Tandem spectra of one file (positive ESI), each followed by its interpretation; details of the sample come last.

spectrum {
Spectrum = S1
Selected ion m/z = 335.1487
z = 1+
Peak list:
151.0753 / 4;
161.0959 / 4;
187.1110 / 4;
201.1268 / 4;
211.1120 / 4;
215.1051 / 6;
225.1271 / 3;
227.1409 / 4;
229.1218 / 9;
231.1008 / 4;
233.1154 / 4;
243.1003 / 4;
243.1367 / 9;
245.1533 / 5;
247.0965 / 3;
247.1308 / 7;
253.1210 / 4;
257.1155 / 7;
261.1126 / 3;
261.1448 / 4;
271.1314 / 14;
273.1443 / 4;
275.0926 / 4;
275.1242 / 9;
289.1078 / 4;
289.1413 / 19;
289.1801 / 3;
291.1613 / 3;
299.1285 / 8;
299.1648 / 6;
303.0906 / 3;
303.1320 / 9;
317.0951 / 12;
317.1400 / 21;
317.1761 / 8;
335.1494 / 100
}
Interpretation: Likely formula C18H22O6 ([M+H]+, ion C18H23O6+). tR 4.9 min.

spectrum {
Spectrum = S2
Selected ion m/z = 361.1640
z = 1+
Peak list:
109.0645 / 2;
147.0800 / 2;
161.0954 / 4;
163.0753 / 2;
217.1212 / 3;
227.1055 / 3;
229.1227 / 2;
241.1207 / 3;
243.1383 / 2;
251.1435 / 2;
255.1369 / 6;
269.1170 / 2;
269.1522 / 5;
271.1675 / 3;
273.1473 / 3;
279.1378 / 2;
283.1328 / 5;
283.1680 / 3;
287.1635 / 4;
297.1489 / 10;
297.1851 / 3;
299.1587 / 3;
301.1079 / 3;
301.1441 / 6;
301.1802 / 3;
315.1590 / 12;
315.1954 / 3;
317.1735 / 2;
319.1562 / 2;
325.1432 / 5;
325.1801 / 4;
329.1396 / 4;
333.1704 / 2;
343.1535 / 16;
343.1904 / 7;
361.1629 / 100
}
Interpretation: Likely formula C20H24O6 ([M+H]+, ion C20H25O6+). tR 6.0 min.

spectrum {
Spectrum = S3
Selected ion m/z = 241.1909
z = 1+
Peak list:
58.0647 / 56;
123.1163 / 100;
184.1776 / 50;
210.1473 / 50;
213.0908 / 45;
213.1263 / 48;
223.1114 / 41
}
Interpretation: Tentative composition C13H25N2O2+. tR 7.5 min.
Peak assignments: 58.0647 C3H8N+ (C10H17NO2 lost); 123.1163 C9H15+ (C4H10N2O2 lost); 210.1473 C12H20NO2+ (CH5N lost)

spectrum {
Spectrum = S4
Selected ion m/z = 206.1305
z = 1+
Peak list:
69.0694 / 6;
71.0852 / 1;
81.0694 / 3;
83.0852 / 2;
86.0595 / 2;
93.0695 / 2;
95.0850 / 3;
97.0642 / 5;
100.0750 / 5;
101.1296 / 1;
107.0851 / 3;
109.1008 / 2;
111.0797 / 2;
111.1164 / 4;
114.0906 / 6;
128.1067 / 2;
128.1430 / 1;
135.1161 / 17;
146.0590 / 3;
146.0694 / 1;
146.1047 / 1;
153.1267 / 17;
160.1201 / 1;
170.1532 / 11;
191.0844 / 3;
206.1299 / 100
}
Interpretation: Tentative composition C10H21ClNO+. tR 7.5 min.
Peak assignments: 69.0694 C5H9+ (C5H12ClNO lost); 71.0852 C5H11+ (C5H10ClNO lost); 81.0694 C6H9+ (C4H12ClNO lost); 83.0852 C6H11+ (C4H10ClNO lost); 86.0595 C4H8NO+ (C6H13Cl lost); 93.0695 C7H9+ (C3H12ClNO lost); 95.0850 C7H11+ (C3H10ClNO lost); 97.0642 C6H9O+ (C4H12ClN lost); 100.0750 C5H10NO+ (C5H11Cl lost); 107.0851 C8H11+ (C2H10ClNO lost); 109.1008 C8H13+ (C2H8ClNO lost); 111.0797 C7H11O+ (C3H10ClN lost); 111.1164 C8H15+ (C2H6ClNO lost); 114.0906 C6H12NO+ (C4H9Cl lost); 128.1067 C7H14NO+ (C3H7Cl lost); 128.1430 C8H18N+ (C2H3ClO lost); 170.1532 C10H20NO+ (HCl lost); 206.1299 C10H21ClNO+ (precursor)

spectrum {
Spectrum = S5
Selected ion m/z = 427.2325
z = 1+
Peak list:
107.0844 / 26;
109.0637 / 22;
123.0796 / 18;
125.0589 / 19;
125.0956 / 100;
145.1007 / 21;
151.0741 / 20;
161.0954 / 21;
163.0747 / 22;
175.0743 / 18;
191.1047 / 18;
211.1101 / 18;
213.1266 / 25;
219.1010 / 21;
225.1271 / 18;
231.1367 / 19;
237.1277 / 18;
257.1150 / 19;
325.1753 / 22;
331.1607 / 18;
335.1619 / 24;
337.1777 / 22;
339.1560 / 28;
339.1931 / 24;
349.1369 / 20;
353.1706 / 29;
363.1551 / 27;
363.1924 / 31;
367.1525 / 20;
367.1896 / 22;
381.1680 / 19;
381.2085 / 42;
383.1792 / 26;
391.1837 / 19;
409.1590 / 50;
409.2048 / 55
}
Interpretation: Tentative composition C22H35O8+. This scan alone may not settle the call. tR 6.2 min.

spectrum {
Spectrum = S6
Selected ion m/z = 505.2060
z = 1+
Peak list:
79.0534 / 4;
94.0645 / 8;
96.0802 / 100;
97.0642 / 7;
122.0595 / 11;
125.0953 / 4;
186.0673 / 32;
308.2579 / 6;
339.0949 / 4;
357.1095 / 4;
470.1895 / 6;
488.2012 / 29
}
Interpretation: By mass alone: 122.0595 C7H8NO+, 97.0642 C6H9O+, 96.0802 C6H10N+, 94.0645 C6H8N+. tR 5.9 min.

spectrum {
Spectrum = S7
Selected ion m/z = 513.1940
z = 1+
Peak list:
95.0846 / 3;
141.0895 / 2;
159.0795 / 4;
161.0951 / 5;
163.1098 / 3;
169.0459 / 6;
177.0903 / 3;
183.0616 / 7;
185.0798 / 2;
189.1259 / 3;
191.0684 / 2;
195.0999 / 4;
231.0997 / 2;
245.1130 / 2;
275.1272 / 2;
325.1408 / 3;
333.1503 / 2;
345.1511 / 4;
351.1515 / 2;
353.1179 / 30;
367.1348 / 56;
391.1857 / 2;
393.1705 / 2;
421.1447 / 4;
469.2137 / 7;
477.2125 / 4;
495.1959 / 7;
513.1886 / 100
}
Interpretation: Neutral losses: C6H10O4 to 367.1348. By mass alone: 95.0846 C7H11+. tR 6.5 min.

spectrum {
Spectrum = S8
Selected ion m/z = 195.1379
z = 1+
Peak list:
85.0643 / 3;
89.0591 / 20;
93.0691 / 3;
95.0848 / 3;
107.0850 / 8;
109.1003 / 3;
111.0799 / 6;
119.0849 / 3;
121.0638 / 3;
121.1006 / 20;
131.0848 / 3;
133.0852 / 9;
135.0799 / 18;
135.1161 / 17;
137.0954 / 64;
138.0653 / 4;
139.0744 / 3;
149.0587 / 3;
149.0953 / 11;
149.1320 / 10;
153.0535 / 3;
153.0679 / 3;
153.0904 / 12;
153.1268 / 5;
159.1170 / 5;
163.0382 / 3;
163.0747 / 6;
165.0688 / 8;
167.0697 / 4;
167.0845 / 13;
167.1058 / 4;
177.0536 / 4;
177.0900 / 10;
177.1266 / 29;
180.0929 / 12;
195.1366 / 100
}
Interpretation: Likely formula C12H18O2 ([M+H]+, ion C12H19O2+). tR 6.0 min.
Peak assignments: 85.0643 C5H9O+ (C7H10O lost); 93.0691 C7H9+ (C5H10O2 lost); 95.0848 C7H11+ (C5H8O2 lost); 107.0850 C8H11+ (C4H8O2 lost); 109.1003 C8H13+ (C4H6O2 lost); 111.0799 C7H11O+ (C5H8O lost); 119.0849 C9H11+ (C3H8O2 lost); 121.0638 C8H9O+ (C4H10O lost); 121.1006 C9H13+ (C3H6O2 lost); 131.0848 C10H11+ (C2H8O2 lost); 135.0799 C9H11O+ (C3H8O lost); 135.1161 C10H15+ (C2H4O2 lost); 137.0954 C9H13O+ (C3H6O lost); 139.0744 C8H11O2+ (C4H8 lost); 149.0953 C10H13O+ (C2H6O lost); 149.1320 C11H17+ (CH2O2 lost); 153.0904 C9H13O2+ (C3H6 lost); 153.1268 C10H17O+ (C2H2O lost); 159.1170 C12H15+ (2 H2O lost); 167.1058 C10H15O2+ (C2H4 lost); 177.1266 C12H17O+ (H2O lost); 195.1366 C12H19O2+ (precursor)

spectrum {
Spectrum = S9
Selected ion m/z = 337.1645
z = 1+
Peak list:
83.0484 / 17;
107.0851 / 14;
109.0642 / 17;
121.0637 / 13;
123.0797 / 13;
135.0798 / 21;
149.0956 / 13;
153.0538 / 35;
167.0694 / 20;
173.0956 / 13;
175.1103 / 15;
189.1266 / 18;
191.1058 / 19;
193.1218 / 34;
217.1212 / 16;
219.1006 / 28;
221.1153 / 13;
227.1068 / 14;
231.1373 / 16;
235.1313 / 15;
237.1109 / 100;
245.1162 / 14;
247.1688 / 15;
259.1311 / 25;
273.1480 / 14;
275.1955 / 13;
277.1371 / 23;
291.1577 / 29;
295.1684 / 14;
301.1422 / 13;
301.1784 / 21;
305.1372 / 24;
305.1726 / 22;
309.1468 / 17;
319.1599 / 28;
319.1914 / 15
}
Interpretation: Neutral losses: CH4O to 305.1372, CH2O2 to 291.1577, C6H10O4 to 191.1058, C6H10O5 to 175.1103. Ranked ion formulas (unconfirmed): C18H25O6+ (81% of fragment height). The first would be C18H24O6 as [M+H]+. Under C18H25O6+: assigned ions: 305.1372 C17H21O5+, 301.1422 C18H21O4+, 291.1577 C17H23O4+, 273.1480 C17H21O3+, 259.1311 C16H19O3+, 247.1688 C16H23O2+, 245.1162 C15H17O3+, 237.1109 C13H17O4+, 235.1313 C14H19O3+, 231.1373 C15H19O2+, 219.1006 C13H15O3+, 217.1212 C14H17O2+, 193.1218 C12H17O2+, 191.1058 C12H15O2+, 189.1266 C13H17O+, 175.1103 C12H15O+, 173.0956 C12H13O+, 167.0694 C9H11O3+, 153.0538 C8H9O3+, 149.0956 C10H13O+, 135.0798 C9H11O+, 123.0797 C8H11O+, 121.0637 C8H9O+, 109.0642 C7H9O+, 107.0851 C8H11+, 83.0484 C5H7O+. tR 7.1 min.

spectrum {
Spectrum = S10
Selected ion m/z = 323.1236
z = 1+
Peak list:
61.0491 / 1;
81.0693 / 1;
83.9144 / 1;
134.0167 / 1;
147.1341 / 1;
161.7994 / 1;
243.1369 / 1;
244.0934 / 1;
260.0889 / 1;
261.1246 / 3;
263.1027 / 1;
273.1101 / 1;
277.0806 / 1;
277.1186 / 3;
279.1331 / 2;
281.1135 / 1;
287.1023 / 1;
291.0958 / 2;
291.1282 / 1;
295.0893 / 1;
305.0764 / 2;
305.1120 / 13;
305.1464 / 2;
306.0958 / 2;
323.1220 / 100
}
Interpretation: Likely formula C15H18N2O6 ([M+H]+, ion C15H19N2O6+). This scan alone may not settle the call. tR 0.7 min.
Peak assignments: 81.0693 C6H9+; 277.0806 C13H13N2O5+ (C2H6O lost); 279.1331 C14H19N2O4+ (CO2 lost); 287.1023 C15H15N2O4+ (2 H2O lost); 291.0958 C14H15N2O5+ (CH4O lost); 305.1120 C15H17N2O5+ (H2O lost); 306.0958 C15H16NO6+ (NH3 lost); 323.1220 C15H19N2O6+ (precursor)

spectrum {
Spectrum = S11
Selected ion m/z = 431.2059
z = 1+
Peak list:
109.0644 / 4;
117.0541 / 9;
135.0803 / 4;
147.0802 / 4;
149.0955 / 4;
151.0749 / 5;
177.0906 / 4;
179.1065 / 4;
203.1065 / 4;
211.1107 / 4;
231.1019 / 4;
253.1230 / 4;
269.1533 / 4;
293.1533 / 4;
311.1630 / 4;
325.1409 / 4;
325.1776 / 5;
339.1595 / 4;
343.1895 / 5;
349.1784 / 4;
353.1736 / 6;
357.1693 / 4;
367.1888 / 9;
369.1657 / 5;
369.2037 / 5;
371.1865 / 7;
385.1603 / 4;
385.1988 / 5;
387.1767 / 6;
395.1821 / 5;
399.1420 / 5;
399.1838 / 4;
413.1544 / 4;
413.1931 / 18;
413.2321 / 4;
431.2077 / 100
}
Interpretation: Neutral losses: H2O to 413.1931, 2 H2O to 395.1821, CH2O2 to 385.1988, CH2O2 + H2O to 367.1888. By mass alone: 151.0749 C9H11O2+, 149.0955 C10H13O+, 135.0803 C9H11O+, 117.0541 C5H9O3+, 109.0644 C7H9O+. tR 6.5 min.

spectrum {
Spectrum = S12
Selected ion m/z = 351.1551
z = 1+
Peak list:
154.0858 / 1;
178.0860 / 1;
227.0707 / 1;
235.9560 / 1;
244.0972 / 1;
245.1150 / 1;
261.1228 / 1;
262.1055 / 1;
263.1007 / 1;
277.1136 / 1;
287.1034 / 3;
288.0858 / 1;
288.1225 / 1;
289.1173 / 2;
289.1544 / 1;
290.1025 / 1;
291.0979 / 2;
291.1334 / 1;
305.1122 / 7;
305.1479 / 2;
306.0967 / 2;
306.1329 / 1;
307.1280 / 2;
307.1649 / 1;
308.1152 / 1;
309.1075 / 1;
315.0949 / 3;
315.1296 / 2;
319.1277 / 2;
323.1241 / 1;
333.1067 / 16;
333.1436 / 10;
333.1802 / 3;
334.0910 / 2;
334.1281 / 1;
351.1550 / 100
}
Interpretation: Tentative composition C17H23N2O6+. tR 2.0 min.

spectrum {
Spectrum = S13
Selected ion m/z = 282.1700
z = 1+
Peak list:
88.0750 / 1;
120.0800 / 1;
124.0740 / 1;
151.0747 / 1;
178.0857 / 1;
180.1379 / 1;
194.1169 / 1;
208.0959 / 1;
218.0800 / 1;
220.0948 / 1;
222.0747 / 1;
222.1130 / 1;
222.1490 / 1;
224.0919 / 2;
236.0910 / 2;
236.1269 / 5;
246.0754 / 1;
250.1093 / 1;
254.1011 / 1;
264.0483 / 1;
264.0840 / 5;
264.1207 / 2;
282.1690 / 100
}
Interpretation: Likely formula C15H23NO4 ([M+H]+, ion C15H24NO4+). tR 1.1 min.

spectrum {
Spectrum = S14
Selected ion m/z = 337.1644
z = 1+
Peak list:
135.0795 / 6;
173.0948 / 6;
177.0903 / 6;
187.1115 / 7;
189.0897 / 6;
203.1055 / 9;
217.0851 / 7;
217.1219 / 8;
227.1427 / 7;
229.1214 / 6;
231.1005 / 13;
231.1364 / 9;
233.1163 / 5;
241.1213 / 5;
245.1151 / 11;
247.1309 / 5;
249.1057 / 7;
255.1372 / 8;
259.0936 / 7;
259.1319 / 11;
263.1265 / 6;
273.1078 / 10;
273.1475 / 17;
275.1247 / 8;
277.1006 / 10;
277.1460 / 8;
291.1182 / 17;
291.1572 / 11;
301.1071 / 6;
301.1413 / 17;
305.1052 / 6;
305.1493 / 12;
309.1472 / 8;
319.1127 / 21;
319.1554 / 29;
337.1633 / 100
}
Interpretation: Likely formula C18H24O6 ([M+H]+, ion C18H25O6+). tR 4.7 min.
Peak assignments: 135.0795 C9H11O+; 173.0948 C12H13O+ (C6H12O5 lost); 177.0903 C11H13O2+ (C7H12O4 lost); 187.1115 C13H15O+ (C5H10O5 lost); 189.0897 C12H13O2+ (C6H12O4 lost); 203.1055 C13H15O2+ (C5H10O4 lost); 217.0851 C13H13O3+ (C5H12O3 lost); 217.1219 C14H17O2+ (C4H8O4 lost); 227.1427 C16H19O+ (C2H6O5 lost); 229.1214 C15H17O2+ (C3H8O4 lost); 231.1005 C14H15O3+ (C4H10O3 lost); 231.1364 C15H19O2+ (C3H6O4 lost); 233.1163 C14H17O3+ (C4H8O3 lost); 241.1213 C16H17O2+ (C2H8O4 lost); 247.1309 C15H19O3+ (C3H6O3 lost); 255.1372 C17H19O2+ (CH6O4 lost); 259.1319 C16H19O3+ (C2H6O3 lost); 263.1265 C15H19O4+ (C3H6O2 lost); 273.1475 C17H21O3+ (CH2O2 + H2O lost); 291.1572 C17H23O4+ (CH2O2 lost); 301.1413 C18H21O4+ (2 H2O lost); 337.1633 C18H25O6+ (precursor)

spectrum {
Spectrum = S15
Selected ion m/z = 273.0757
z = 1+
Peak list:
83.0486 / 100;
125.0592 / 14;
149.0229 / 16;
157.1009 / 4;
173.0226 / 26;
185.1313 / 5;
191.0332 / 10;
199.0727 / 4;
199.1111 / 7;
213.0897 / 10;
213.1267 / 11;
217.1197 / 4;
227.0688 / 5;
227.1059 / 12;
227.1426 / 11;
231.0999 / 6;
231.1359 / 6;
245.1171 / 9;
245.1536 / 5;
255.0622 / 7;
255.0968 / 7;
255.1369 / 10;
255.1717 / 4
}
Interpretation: Ranked ion formulas (unconfirmed): C15H13O5+ (47% of fragment height). The first would be C15H12O5 as [M+H]+. Under C15H13O5+: assigned ions: 227.0688 C14H11O3+, 191.0332 C10H7O4+, 157.1009 C12H13+, 149.0229 C8H5O3+, 125.0592 C7H9O2+, 83.0486 C5H7O+. tR 5.1 min.

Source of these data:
Source given for the study: environmental samples
Acquired on: LTQ Orbitrap Elite
Material: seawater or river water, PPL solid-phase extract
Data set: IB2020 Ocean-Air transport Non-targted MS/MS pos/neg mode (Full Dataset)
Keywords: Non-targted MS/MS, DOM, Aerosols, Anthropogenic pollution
